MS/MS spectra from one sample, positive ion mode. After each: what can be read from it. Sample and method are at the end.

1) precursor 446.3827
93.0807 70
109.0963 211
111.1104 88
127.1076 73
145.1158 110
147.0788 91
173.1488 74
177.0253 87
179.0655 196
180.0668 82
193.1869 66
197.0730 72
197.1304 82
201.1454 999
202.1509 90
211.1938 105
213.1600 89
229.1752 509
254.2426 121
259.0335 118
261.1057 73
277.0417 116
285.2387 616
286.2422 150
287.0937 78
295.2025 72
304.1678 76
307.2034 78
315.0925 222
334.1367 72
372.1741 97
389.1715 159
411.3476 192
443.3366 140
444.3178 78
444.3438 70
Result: Best ion formula, uncertain: C25H52NO5+. Some main peaks are unassigned, so the spectrum may be mixed. It comes off at 10.0 min.

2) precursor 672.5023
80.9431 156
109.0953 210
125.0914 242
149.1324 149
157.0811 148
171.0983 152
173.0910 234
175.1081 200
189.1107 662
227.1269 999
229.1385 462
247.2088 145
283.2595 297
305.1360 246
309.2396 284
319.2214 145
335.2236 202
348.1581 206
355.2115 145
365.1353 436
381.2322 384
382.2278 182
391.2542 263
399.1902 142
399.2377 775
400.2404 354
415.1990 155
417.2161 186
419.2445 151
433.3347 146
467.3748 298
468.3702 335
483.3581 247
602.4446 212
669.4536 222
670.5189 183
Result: Low-mass fragments fit 173.0910 C7H13N2O3+, 149.1324 C11H17+. It comes off at 10.0 min.

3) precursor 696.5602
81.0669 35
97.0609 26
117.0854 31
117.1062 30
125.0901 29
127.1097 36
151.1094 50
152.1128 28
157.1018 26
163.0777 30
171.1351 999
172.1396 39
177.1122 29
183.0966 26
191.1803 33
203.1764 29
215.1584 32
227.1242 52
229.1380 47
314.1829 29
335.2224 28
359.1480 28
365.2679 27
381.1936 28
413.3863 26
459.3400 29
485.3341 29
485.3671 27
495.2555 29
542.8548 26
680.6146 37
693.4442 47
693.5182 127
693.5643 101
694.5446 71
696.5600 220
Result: Best ion formula, uncertain: C37H78NO10+. A better scan would help confirm this. Some main peaks are unassigned, so the spectrum may be mixed. It comes off at 9.9 min.

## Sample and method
Source: Homo sapiens
Mass spectrometer: maXis
Study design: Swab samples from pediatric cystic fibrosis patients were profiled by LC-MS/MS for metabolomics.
Method: maXis LC-MS/MS
Clinical group: pediatric cystic fibrosis
Title: Pediatric CF samples
Keywords: Cystic fibrosis, pediatric
MassIVE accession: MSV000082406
